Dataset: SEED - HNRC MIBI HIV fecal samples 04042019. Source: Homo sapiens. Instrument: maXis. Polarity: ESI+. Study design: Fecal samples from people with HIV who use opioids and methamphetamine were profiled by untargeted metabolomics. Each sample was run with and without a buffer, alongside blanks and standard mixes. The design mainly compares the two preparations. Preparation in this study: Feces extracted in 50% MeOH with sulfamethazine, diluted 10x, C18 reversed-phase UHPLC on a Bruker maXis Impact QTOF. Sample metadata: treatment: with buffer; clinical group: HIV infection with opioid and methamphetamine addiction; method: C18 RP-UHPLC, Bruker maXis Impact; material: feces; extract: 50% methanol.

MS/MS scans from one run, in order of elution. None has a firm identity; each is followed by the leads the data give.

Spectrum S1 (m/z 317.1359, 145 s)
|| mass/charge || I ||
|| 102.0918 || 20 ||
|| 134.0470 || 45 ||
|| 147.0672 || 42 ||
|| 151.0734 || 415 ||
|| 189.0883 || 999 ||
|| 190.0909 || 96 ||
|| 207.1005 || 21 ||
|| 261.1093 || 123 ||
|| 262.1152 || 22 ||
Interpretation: Candidate ion formulas, none certain: C16H22NaO5+, score 0.14.

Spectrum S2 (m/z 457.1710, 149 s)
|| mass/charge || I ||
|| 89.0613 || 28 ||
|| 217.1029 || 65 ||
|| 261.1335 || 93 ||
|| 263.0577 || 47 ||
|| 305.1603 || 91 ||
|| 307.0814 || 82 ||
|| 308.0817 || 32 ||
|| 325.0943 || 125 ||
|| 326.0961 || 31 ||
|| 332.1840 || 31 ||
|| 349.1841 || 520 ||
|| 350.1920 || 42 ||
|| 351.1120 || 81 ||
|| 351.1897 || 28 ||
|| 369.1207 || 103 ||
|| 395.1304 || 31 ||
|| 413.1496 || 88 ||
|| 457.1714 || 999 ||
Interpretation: Likely O=S(=O)(O)CCOCCOCCOCCOCCOCCOCCOCCO (C16H34O11S, [M+Na]+). Estimated probability 0.76.
Chance of each structure for C16H34O11S [M+Na]+: O=S(=O)(O)CCOCCOCCOCCOCCOCCOCCOCCO, p=76%; other, p=24%

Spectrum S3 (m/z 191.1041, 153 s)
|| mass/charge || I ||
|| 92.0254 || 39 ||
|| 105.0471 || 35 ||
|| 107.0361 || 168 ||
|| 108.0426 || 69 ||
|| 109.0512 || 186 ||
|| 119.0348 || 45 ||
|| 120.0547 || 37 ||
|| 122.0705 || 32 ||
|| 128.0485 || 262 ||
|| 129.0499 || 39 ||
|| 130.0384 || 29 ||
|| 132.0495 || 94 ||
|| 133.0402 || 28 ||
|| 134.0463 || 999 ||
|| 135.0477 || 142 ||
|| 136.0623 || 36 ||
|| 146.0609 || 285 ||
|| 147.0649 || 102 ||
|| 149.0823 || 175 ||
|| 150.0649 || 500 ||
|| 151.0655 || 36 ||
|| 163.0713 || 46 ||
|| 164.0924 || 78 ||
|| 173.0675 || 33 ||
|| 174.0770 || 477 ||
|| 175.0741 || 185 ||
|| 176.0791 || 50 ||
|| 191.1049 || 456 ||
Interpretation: Mass differences fit NH3 to 174.0770. C8H11N6+; most likely C8H10N6 as [M+H]+. No structure assigned. This scan alone may not settle the call. Estimated probability 0.91.
Chance of each structure for C8H10N6 [M+H]+: 6-N-cyclopropyl-7H-purine-2,6-diamine, Nc1nc(NC2CC2)c2[nH]cnc2n1, p=39%; 2-N-cyclopropyl-7H-purine-2,6-diamine, Nc1nc(NC2CC2)nc2nc[nH]c12, p=6%; other, p=55%

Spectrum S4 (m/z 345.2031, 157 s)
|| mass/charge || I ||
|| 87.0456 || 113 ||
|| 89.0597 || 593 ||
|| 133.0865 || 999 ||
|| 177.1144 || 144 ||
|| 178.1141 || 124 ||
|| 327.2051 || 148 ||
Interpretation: By mass alone: 89.0597 C4H9O2+.

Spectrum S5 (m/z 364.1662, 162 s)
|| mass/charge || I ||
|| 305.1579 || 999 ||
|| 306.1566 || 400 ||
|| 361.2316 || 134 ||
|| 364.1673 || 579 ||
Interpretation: Tentative composition C21H22N3O3+.

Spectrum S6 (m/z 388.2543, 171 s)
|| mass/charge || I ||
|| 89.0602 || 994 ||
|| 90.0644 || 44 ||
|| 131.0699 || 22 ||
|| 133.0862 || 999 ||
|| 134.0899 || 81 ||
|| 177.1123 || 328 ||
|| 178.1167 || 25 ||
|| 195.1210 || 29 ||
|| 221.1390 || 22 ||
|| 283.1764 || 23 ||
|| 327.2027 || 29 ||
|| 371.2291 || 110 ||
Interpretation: Mass differences fit NH3 to 371.2291. Likely Octaethylene glycol, OCCOCCOCCOCCOCCOCCOCCOCCO (C16H34O9, [M+NH4]+). Class: Organooxygen compounds. Estimated probability 0.90.
Chance of each structure for C16H34O9 [M+NH4]+: Octaethylene glycol, OCCOCCOCCOCCOCCOCCOCCOCCO, p=90%; other, p=10%

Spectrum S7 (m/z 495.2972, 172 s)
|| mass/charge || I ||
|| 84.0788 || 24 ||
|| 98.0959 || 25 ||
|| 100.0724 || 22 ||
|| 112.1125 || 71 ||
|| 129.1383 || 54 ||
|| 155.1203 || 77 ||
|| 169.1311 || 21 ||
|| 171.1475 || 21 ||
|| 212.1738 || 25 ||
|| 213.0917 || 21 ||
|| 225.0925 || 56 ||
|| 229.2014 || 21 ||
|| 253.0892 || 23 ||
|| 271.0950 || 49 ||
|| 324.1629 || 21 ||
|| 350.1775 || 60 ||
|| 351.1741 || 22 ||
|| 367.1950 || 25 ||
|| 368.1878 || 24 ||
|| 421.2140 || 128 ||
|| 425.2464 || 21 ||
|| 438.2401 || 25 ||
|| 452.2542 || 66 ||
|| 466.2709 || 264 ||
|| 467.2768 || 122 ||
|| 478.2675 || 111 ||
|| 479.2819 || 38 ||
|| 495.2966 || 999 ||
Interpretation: C28H39N4O4+; most likely C28H38N4O4 as [M+H]+. No structure assigned. Estimated probability 0.75.
Chance of each structure for C28H38N4O4 [M+H]+: O=C1CC2NCCCNCCCCN(CCCN1)C(=O)CCc1ccc(O)c(c1)Oc1ccc2cc1 (in silico), p=17%; other, p=83%

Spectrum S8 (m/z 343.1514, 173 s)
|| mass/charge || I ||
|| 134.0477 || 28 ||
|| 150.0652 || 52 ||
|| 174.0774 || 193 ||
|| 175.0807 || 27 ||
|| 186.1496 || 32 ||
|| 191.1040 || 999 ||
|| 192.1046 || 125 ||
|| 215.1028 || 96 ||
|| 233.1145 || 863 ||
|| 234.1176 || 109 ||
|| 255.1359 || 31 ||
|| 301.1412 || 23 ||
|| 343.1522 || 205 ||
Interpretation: C16H19N6O3+; most likely C16H18N6O3 as [M+H]+. No structure assigned. Estimated probability 0.83.
Chance of each structure for C16H18N6O3 [M+H]+: CC(=O)Nc1nc(NC2CC2)c2ncn(C3C=CC(C(=O)O)C3)c2n1 (in silico), p=18%; other, p=82%
